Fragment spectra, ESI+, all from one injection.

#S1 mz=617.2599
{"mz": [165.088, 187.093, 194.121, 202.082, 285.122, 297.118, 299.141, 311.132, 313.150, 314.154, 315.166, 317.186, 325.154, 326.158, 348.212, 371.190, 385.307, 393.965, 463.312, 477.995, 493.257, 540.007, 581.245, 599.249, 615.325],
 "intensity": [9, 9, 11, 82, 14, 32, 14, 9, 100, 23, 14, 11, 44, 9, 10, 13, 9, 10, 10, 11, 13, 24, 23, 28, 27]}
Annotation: Best ion formula, uncertain: C33H37N4O8+. This scan alone may not settle the call. Confidence 0.75. Retention time: 314 s.
Peak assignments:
  165.088 C5H13N2O4+
  202.082 C7H12N3O4+
  285.122 C16H17N2O3+
  297.118 C12H17N4O5+
  311.132 C13H19N4O5+
  317.186 C18H25N2O3+
  325.154 C19H21N2O3+
  371.190 C16H27N4O6+
  599.249 C33H35N4O7+

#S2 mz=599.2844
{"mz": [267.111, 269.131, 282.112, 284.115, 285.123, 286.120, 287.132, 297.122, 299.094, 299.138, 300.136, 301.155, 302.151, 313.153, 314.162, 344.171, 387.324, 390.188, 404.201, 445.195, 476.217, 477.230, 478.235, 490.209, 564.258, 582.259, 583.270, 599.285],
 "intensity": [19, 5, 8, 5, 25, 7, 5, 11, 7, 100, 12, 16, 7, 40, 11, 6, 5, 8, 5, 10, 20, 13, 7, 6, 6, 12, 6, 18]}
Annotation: Ion C34H39N4O6+, likely [M+H]+ of C34H38N4O6; structure open. Confidence 0.73. Retention time: 306 s.
Peak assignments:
  267.111 C16H15N2O2+
  269.131 C21H17+
  282.112 C17H16NO3+
  285.123 C16H17N2O3+
  287.132 C11H19N4O5+
  297.122 C17H17N2O3+
  299.094 C18H11N4O+
  299.138 C17H19N2O3+
  300.136 C21H18NO+
  313.153 C18H21N2O3+
  390.188 C21H28NO6+
  445.195 C28H29O5+
  477.230 C30H29N4O2+
  490.209 C31H28N3O3+
  582.259 C34H36N3O6+
  599.285 C34H39N4O6+ precursor

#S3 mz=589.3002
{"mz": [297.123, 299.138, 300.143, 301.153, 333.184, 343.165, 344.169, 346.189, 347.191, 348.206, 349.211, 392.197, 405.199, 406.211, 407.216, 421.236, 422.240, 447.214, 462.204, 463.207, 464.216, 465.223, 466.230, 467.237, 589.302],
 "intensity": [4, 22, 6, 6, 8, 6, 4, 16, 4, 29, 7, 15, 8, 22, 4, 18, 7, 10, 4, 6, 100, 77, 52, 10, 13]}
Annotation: Ion C33H41N4O6+, likely [M+H]+ of C33H40N4O6; structure open. Confidence 0.87. Retention time: 277 s.
Peak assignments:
  297.123 C17H17N2O3+
  299.138 C17H19N2O3+
  301.153 C17H21N2O3+
  333.184 C23H25O2+
  346.189 C22H24N3O+
  348.206 C22H26N3O+
  405.199 C21H29N2O6+
  406.211 C24H28N3O3+
  447.214 C28H31O5+
  463.207 C28H31O6+
  465.223 C28H33O6+
  466.230 C26H32N3O5+
  467.237 C28H35O6+
  589.302 C33H41N4O6+ precursor
Candidates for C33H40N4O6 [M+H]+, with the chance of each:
  CC=C1C(=CC2=NC(=Cc3[nH]c(CC4NC(=O)C(CC)=C4C)c(C)c3CCC(=O)O)C(CCC(=O)O)=C2C)NC(=O)C1C (in silico): 0.13
  other: 0.87

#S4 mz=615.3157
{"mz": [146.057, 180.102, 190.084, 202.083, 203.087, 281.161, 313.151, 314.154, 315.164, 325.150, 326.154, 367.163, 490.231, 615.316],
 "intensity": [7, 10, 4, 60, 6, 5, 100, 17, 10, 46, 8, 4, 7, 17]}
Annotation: [M+Na]+ of C33H44N4O6, probably Urobilinogen, CCC1=C(C)C(Cc2[nH]c(Cc3[nH]c(CC4NC(=O)C(C)=C4CC)c(C)c3CCC(=O)O)c(CCC(=O)O)c2C)NC1=O. Class: Tetrapyrroles and derivatives. Confidence 0.72. Retention time: 318 s.
Peak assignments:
  180.102 C10H14NO2+
  615.316 C33H44N4NaO6+ precursor
Candidates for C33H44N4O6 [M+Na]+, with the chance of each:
  Urobilinogen, CCC1=C(C)C(Cc2[nH]c(Cc3[nH]c(CC4NC(=O)C(C)=C4CC)c(C)c3CCC(=O)O)c(CCC(=O)O)c2C)NC1=O: 0.72
  CCC1=C(C)C(Cc2[nH]c(Cc3[nH]c(CC4NC(=O)C(CC)=C4C)c(C)c3CCC(=O)O)c(CCC(=O)O)c2C)NC1=O: 0.08
  other: 0.20

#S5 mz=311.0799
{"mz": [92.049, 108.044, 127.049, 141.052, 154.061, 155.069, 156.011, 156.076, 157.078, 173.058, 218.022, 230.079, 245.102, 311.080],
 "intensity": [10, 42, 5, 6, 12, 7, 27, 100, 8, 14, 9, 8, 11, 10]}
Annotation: [M+H]+ of C12H14N4O4S, probably Sulfadimethoxine, COc1cc(NS(=O)(=O)c2ccc(N)cc2)nc(OC)n1. Class: Benzene and substituted derivatives. Confidence 0.78. Retention time: 228 s.
Peak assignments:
  92.049 C6H6N+ (piece *c1ccc(N)cc1)
  108.044 C6H6NO+
  127.049 C5H7N2O2+
  154.061 C6H8N3O2+ (piece *Nc1cc(OC)nc(OC)n1)
  155.069 C8H11O3+
  156.011 C6H6NO2S+ (piece *S(=O)(=O)c1ccc(N)cc1)
  156.076 C6H10N3O2+ (piece *Nc1cc(OC)nc(OC)n1)
  218.022 C6H8N3O4S+ (piece *S(=O)(=O)Nc1cc(OC)nc(OC)n1)
  245.102 C12H13N4O2+
  311.080 C12H15N4O4S+ precursor
Candidates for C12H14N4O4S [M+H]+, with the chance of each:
  Sulfadimethoxine, COc1cc(NS(=O)(=O)c2ccc(N)cc2)nc(OC)n1: 0.78
  sulphamoprine, COc1cc(OC)nc(NS(=O)(=O)c2ccc(N)cc2)n1: 0.09
  Sulfadoxine, COc1ncnc(NS(=O)(=O)c2ccc(N)cc2)c1OC: 0.05
  other: 0.08

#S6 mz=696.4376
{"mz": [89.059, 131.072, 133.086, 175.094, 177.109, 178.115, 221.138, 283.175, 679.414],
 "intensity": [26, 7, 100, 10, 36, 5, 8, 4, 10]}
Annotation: [M+NH4]+ of C30H62O16, probably HO-PEG15-OH, OCCOCCOCCOCCOCCOCCOCCOCCOCCOCCOCCOCCOCCOCCOCCO. Confidence 0.84. Retention time: 213 s.
Peak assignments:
  89.059 C4H9O2+ (piece *CCOCCO)
  133.086 C6H13O3+ (piece *CCOCCOCCO)
  175.094 C8H15O4+
  221.138 C10H21O5+ (piece *CCOCCOCCOCCOCCO)
  283.175 C12H27O7+ (piece *OCCOCCOCCOCCOCCOCCO)
  679.414 C30H63O16+
Candidates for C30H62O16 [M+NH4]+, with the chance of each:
  HO-PEG15-OH, OCCOCCOCCOCCOCCOCCOCCOCCOCCOCCOCCOCCOCCOCCOCCO: 0.84
  other: 0.16

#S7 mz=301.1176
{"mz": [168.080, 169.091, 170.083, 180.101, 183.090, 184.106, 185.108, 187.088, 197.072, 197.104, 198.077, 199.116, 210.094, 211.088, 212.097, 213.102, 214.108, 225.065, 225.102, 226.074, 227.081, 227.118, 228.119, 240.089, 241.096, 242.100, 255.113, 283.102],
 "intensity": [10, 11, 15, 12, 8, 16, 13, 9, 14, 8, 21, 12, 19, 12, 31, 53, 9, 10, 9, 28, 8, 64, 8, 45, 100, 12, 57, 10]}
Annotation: Ion C16H17N2O4+, likely [M+H]+ of C16H16N2O4; structure open. Confidence 0.74. Retention time: 233 s.
Peak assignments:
  168.080 C12H10N+
  180.101 C10H14NO2+
  183.090 C12H11N2+
  213.102 C13H13N2O+
  225.065 C13H9N2O2+
  225.102 C14H13N2O+
  227.081 C13H11N2O2+
  227.118 C14H15N2O+
  241.096 C14H13N2O2+
  255.113 C15H15N2O2+

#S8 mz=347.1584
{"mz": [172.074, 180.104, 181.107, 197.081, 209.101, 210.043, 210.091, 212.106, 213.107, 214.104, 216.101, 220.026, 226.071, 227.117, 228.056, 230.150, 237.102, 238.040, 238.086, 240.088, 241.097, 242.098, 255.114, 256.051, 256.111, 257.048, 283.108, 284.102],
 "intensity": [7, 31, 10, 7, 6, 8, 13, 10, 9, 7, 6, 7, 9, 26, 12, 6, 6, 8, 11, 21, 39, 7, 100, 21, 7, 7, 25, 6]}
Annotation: Best ion formula, uncertain: C18H23N2O5+. This scan alone may not settle the call. Confidence 0.76. Retention time: 267 s.
Peak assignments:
  172.074 C11H10NO+
  197.081 C10H13O4+
  210.091 C14H12NO+
  212.106 C14H14NO+
  216.101 C13H14NO2+
  226.071 C10H12NO5+
  227.117 C14H15N2O+
  237.102 C15H13N2O+
  238.086 C15H12NO2+
  241.097 C14H13N2O2+
  255.114 C15H15N2O2+
  283.108 C16H15N2O3+

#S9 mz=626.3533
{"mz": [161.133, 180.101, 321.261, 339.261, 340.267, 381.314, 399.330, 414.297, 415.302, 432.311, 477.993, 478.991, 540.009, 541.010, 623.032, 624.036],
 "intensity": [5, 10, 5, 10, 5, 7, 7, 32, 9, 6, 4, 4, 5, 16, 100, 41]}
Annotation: Ion C32H52NO11+, likely [M+H]+ of C32H51NO11; structure open. Much of the strong signal is not assigned to this ion. Retention time: 291 s.

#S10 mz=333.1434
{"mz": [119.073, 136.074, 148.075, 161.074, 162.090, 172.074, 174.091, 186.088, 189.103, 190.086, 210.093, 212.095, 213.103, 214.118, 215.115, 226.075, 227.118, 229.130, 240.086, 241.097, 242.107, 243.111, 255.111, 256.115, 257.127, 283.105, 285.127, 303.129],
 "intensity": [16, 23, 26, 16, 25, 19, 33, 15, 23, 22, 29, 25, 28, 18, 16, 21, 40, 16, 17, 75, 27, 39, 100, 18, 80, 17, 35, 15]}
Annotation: Best ion formula, uncertain: C17H21N2O5+. Another ion of the same compound would help confirm this. Confidence 0.52. Retention time: 232 s.
Peak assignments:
  136.074 C8H10NO+
  148.075 C9H10NO+
  162.090 C10H12NO+
  172.074 C11H10NO+
  174.091 C11H12NO+
  190.086 C11H12NO2+
  227.118 C14H15N2O+
  240.086 C11H14NO5+
  241.097 C14H13N2O2+
  243.111 C14H15N2O2+
  255.111 C15H15N2O2+
  257.127 C15H17N2O2+
  283.105 C16H15N2O3+

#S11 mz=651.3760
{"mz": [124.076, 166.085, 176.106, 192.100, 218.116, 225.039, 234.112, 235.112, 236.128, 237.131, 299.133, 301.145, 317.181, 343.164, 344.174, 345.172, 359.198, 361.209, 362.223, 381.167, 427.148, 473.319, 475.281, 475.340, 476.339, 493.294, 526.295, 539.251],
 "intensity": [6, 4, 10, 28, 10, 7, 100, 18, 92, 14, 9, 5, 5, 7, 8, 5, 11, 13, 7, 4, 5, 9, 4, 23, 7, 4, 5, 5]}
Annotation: Best ion formula, uncertain: C33H56NaO11+. This scan alone may not settle the call. Retention time: 294 s.

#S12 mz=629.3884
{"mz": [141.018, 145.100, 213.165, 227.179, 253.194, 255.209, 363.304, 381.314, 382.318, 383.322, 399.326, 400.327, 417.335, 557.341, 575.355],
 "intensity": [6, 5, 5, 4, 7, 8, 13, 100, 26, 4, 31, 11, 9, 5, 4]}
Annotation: Ion C33H57O11+, likely [M+H]+ of C33H56O11; structure open. Much of the strong signal is not assigned to this ion. Retention time: 297 s.

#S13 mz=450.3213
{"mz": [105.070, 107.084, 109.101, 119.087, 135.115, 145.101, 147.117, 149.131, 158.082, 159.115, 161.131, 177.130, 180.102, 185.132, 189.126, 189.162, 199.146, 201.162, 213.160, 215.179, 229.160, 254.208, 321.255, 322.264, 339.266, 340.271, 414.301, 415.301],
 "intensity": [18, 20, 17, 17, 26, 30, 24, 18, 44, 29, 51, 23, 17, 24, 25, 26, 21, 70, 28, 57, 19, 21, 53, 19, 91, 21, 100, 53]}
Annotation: [M+H]+ of C26H43NO5, probably Glycoursodeoxycholic acid, CC(CCC(=O)NCC(=O)O)C1CCC2C3C(O)CC4CC(O)CCC4(C)C3CCC12C. Confidence 0.81. Retention time: 318 s.
Peak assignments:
  105.070 C8H9+
  107.084 C8H11+
  109.101 C8H13+
  145.101 C11H13+
  147.117 C11H15+
  149.131 C11H17+
  158.082 C7H12NO3+ (piece *C(C)CCC(=O)NCC(=O)O)
  159.115 C12H15+
  161.131 C12H17+
  180.102 C10H14NO2+
  185.132 C14H17+
  189.126 C13H17O+
  189.162 C14H21+
  199.146 C15H19+
  201.162 C15H21+
  215.179 C16H23+
  229.160 C16H21O+
  321.255 C24H33+
  339.266 C24H35O+
  414.301 C26H40NO3+
Candidates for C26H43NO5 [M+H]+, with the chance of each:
  Glycoursodeoxycholic acid, CC(CCC(=O)NCC(=O)O)C1CCC2C3C(O)CC4CC(O)CCC4(C)C3CCC12C: 0.81
  glycodeoxycholic acid, CC(CCC(=O)NCC(=O)O)C1CCC2C3CCC4CC(O)CCC4(C)C3CC(O)C12C: 0.03
  other: 0.16

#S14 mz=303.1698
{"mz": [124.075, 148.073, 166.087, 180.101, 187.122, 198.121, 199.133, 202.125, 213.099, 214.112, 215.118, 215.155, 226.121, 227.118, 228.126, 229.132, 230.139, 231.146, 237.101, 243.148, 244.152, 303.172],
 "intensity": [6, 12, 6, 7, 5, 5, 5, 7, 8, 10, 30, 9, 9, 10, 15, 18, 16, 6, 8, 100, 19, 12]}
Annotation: Tentatively CCC1=C(C)C(=O)NC1=Cc1[nH]c(C)c(CCC(=O)O)c1C or a related isomer (C17H22N2O3, [M+H]+). Confidence 0.51. Retention time: 288 s.
Peak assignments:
  124.075 C7H10NO+
  166.087 C9H12NO2+
  180.101 C10H14NO2+
  187.122 C12H15N2+
  199.133 C11H19O3+
  213.099 C13H13N2O+
  215.118 C13H15N2O+
  215.155 C14H19N2+
  226.121 C15H16NO+
  227.118 C14H15N2O+
  229.132 C14H17N2O+
  237.101 C15H13N2O+
  243.148 C15H19N2O+
  303.172 C17H23N2O3+ precursor
Candidates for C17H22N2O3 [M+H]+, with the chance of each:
  CCC1=C(C)C(=O)NC1=Cc1[nH]c(C)c(CCC(=O)O)c1C: 0.20
  CCC1=C(CC)C(=Cc2[nH]cc(CCC(=O)O)c2C)NC1=O: 0.04
  CCC1=C(C)C(=O)NC1=Cc1cc(C)c(CCCC(=O)O)[nH]1: 0.03
  other: 0.73

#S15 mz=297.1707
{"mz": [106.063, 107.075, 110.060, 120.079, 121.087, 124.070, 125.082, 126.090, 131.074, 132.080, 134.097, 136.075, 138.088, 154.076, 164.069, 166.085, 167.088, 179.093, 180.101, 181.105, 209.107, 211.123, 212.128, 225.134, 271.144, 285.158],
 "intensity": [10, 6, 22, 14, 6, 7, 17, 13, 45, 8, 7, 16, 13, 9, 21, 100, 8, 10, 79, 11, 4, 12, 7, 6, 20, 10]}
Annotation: Low-mass fragments fit 134.097 C9H12N+, 110.060 C6H8NO+. Retention time: 318 s.

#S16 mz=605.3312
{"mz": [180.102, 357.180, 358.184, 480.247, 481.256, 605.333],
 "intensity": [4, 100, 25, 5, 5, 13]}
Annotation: Ion C34H45N4O6+, likely [M+H]+ of C34H44N4O6; structure open. Confidence 0.77. Retention time: 266 s.
Peak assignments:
  180.102 C10H14NO2+
  357.180 C20H25N2O4+
  481.256 C29H37O6+
  605.333 C34H45N4O6+ precursor
Candidates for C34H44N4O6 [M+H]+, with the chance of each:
  C=CC1=C(C)C(Cc2[nH]c(CC3N=C(CC4NC(=O)C(C)C4=CC)C(C)=C3CCC(=O)O)c(CCC(=O)OC)c2C)NC1=O: 0.14
  other: 0.86

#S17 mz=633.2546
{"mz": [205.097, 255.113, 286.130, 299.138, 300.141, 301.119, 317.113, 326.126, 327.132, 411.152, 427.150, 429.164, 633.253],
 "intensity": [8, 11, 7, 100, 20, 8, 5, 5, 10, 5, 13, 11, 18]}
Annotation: Best ion formula, uncertain: C33H37N4O9+. Confidence 0.66. Retention time: 314 s.
Peak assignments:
  205.097 C11H13N2O2+
  255.113 C15H15N2O2+
  299.138 C17H19N2O3+
  326.126 C21H16N3O+
  327.132 C18H19N2O4+
  633.253 C33H37N4O9+ precursor

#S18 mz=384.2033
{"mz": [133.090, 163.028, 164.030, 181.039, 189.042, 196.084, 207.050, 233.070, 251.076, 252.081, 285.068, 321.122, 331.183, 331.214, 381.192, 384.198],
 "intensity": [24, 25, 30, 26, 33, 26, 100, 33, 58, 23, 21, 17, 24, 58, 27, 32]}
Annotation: Best ion formula, uncertain: C23H27N3NaO+. Another ion of the same compound would help confirm this. Retention time: 216 s.

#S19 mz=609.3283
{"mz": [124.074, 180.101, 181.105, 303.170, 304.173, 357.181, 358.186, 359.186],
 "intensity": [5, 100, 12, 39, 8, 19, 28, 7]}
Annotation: Ion C33H45N4O7+, likely [M+H]+ of C33H44N4O7; structure open. Class: Tetrapyrroles and derivatives. Confidence 0.84. Retention time: 266 s.
Peak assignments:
  180.101 C10H14NO2+
  358.186 C17H28NO7+
Candidates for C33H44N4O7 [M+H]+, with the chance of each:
  CCC1=C(C)C(Cc2[nH]c(Cc3[nH]c(CC4NC(=O)C(C)=C4CCO)c(C)c3CCC(=O)O)c(CCC(=O)O)c2C)NC1=O: 0.30
  CC=C1C(=O)NC(Cc2[nH]c(Cc3[nH]c(=CC4NC(=O)C(C)C4CC)c(=CO)c3CCC(=O)O)c(CCC(=O)O)c2C)C1C: 0.04
  CCC1C(=O)NC(Cc2[nH]c(Cc3[nH]c(C=C4NC(=O)C(C)C4CC)c(C)c3CCC(=O)O)c(CCC(=O)O)c2C)C1=CO: 0.04
  other: 0.62

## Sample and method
Species: Homo sapiens
Instrument: maXis
Study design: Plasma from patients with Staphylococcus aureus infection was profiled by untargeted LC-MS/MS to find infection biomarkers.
Sample: material: plasma
Title: S aureus infection biomarkers
MassIVE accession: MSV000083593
